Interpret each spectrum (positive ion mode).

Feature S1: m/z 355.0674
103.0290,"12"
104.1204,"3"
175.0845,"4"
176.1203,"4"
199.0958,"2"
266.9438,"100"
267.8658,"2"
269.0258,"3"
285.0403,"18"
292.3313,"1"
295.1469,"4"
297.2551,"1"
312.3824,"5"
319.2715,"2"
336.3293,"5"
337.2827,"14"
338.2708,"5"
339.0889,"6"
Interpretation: Likely siloxane background ion. This scan alone may not settle the call. Estimated probability 0.93. Retention time: 2692 s.

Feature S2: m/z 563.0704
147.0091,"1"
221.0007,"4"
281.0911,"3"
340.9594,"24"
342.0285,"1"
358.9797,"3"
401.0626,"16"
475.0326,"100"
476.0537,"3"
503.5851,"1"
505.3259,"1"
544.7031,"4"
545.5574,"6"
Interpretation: Likely siloxane background ion. This scan alone may not settle the call. Estimated probability 0.93. Retention time: 2617 s.

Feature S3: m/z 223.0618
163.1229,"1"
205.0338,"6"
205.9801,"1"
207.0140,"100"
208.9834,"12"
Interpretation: Likely siloxane background ion. This scan alone may not settle the call. Estimated probability 0.93. Retention time: 2292 s.

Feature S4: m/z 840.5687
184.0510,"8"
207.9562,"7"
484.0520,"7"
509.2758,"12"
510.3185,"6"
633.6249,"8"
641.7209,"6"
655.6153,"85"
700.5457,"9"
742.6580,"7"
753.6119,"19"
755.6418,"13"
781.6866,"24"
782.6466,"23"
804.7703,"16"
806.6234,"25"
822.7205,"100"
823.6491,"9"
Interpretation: Tentative composition C46H83NO10P+. Retention time: 2401 s.

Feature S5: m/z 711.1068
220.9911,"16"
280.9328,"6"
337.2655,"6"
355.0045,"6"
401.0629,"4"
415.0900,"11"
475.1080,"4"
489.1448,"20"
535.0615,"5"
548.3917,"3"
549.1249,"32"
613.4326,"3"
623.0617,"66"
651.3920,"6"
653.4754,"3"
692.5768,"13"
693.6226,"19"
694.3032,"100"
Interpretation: Likely siloxane background ion. This scan alone may not settle the call. Estimated probability 0.93. Retention time: 2662 s.

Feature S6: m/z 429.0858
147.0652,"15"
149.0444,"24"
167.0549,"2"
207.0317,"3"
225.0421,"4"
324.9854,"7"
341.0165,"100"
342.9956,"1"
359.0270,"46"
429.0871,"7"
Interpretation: Likely siloxane background ion. Estimated probability 0.95. Retention time: 2257 s.

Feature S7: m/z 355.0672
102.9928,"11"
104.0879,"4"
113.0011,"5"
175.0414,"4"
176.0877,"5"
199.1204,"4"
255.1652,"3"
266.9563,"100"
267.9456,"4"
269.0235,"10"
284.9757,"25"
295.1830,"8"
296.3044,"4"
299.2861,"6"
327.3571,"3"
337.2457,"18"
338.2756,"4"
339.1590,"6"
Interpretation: Likely siloxane background ion. This scan alone may not settle the call. Estimated probability 0.93. Retention time: 2320 s.

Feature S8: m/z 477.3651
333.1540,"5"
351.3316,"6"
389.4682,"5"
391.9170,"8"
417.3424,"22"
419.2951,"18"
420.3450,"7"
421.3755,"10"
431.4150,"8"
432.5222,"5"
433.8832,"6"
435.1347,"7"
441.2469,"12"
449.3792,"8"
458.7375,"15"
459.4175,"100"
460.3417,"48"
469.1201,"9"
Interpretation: Tentative composition C28H49N2O4+. Retention time: 2436 s.

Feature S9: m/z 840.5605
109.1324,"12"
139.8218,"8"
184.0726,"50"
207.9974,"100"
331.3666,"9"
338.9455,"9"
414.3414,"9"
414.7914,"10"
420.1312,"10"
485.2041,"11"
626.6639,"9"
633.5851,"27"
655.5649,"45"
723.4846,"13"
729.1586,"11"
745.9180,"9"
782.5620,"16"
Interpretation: Tentative composition C46H81NO10P+. The selected precursor is its M+2 isotope peak. Estimated probability 0.55. Retention time: 2577 s.

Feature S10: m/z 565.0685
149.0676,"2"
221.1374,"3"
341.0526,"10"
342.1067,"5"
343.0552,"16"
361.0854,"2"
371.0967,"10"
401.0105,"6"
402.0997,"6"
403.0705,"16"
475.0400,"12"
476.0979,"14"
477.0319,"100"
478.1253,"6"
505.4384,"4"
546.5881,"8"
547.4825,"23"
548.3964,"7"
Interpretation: Likely siloxane background ion. This scan alone may not settle the call. Estimated probability 0.93. Retention time: 2626 s.

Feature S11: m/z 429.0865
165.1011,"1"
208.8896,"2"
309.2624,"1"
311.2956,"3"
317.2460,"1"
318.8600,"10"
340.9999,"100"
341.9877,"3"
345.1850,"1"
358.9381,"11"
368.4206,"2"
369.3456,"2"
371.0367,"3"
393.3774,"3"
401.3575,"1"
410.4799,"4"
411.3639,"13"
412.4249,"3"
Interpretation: Likely siloxane background ion. This scan alone may not settle the call. Estimated probability 0.93. Retention time: 2350 s.

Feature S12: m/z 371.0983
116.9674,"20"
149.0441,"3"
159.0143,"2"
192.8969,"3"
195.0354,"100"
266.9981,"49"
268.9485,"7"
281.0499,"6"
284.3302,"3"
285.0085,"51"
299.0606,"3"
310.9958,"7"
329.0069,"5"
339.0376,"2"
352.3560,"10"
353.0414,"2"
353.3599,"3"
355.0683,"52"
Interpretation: Likely siloxane background ion. Estimated probability 0.95. Retention time: 2264 s.

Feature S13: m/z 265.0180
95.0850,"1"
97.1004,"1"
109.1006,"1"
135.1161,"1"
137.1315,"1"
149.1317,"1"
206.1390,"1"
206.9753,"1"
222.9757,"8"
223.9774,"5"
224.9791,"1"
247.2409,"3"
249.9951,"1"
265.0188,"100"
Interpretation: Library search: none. Formula: undetermined. Retention time: 2267 s.

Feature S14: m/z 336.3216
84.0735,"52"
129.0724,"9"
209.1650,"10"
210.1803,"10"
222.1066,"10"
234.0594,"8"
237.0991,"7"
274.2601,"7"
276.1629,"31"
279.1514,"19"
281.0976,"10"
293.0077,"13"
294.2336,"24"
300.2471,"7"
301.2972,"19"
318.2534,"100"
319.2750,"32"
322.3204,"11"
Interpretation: Tentative composition C20H43NNaO+. Another ion of the same compound would help confirm this. Retention time: 2419 s.

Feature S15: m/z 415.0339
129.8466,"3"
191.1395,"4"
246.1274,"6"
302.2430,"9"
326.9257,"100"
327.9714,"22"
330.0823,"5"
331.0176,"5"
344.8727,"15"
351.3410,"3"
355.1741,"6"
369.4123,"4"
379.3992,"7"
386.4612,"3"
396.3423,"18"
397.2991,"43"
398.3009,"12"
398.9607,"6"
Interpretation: Likely inorganic or metal-containing ion. This scan alone may not settle the call. Estimated probability 0.78. Retention time: 2285 s.

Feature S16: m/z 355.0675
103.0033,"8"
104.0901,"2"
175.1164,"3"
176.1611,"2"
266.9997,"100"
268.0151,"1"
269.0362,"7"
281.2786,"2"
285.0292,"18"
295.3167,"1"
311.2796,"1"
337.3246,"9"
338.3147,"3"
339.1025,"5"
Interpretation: Likely siloxane background ion. This scan alone may not settle the call. Estimated probability 0.93. Retention time: 2558 s.

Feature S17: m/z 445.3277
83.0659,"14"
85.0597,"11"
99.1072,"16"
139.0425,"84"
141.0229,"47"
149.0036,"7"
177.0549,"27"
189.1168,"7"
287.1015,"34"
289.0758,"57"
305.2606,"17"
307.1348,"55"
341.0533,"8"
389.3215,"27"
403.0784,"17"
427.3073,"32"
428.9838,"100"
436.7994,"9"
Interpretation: Tentative composition C28H45O4+. This scan alone may not settle the call. Some main peaks are unassigned, so the spectrum may be mixed. Retention time: 2665 s.

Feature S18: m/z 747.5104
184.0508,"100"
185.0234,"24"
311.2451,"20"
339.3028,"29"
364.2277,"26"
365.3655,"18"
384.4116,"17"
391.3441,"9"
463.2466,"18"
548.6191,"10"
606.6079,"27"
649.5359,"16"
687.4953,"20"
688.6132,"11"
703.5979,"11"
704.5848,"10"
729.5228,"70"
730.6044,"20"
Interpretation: Tentative composition C40H76O10P+. Another ion of the same compound would help confirm this. Retention time: 2542 s.

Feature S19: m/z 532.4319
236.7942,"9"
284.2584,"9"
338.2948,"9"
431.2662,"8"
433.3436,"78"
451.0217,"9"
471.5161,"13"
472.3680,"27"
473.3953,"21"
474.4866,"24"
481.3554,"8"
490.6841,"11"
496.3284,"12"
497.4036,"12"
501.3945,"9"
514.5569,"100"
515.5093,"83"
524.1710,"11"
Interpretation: Tentative composition C33H58NO4+. Retention time: 2544 s.

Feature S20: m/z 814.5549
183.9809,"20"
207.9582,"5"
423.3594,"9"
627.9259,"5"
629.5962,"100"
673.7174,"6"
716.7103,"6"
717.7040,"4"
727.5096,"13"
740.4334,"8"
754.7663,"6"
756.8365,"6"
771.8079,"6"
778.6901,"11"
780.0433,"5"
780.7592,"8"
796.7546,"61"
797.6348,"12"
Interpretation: Tentative composition C44H81NO10P+. This scan alone may not settle the call. Retention time: 2614 s.

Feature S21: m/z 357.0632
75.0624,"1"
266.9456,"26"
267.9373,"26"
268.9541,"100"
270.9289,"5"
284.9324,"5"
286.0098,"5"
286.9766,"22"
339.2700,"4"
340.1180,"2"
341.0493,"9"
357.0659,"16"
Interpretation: Likely inorganic or metal-containing ion. Estimated probability 0.65. Retention time: 2289 s.

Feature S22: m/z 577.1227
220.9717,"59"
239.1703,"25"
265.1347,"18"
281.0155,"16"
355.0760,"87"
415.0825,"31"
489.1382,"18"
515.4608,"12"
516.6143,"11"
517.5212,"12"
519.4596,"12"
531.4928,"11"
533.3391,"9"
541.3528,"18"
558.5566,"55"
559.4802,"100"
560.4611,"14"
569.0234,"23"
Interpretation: Likely siloxane background ion. This scan alone may not settle the call. Estimated probability 0.93. Retention time: 2575 s.

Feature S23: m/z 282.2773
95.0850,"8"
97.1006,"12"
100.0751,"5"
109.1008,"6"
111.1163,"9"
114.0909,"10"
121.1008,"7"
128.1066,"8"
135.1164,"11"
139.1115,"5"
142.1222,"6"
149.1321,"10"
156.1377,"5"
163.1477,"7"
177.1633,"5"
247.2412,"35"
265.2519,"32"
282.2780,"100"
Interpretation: A weak lead: FA 18:1 amide, C18H35NO, [M+H]+. Estimated probability 0.61. Retention time: 2226 s.
Fragment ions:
- 95.0850 = C7H11+
- 97.1006 = C7H13+
- 100.0751 = C5H10NO+
- 109.1008 = C8H13+
- 111.1163 = C8H15+
- 114.0909 = C6H12NO+
- 121.1008 = C9H13+
- 128.1066 = C7H14NO+
- 135.1164 = C10H15+
- 139.1115 = C9H15O+
- 142.1222 = C8H16NO+
- 149.1321 = C11H17+
- 156.1377 = C9H18NO+
- 247.2412 = C18H31+
- 265.2519 = C18H33O+
- 282.2780 = C18H36NO+ (precursor)

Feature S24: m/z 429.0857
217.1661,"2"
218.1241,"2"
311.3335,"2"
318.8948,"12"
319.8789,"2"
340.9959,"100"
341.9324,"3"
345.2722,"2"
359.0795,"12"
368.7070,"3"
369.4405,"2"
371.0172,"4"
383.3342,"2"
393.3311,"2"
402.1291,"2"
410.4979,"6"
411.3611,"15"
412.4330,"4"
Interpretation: Likely siloxane background ion. This scan alone may not settle the call. Estimated probability 0.93. Retention time: 2612 s.

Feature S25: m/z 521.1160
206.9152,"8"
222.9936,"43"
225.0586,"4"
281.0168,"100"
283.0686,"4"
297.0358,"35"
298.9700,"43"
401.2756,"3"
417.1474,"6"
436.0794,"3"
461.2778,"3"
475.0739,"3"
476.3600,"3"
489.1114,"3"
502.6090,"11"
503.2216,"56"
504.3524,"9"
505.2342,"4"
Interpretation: Likely siloxane background ion. This scan alone may not settle the call. Estimated probability 0.91. Retention time: 2221 s.

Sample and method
Organism or sample type: Homo sapiens
Acquired on: LTQ Orbitrap Velos
Preparation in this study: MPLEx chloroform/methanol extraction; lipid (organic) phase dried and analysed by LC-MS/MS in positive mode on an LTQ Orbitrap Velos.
Time: 0 hours
Material: Calu-3 2B4 cells
Treatment: MERS-CoV expressing RFP infection
Method: lipidomics, positive mode
Project: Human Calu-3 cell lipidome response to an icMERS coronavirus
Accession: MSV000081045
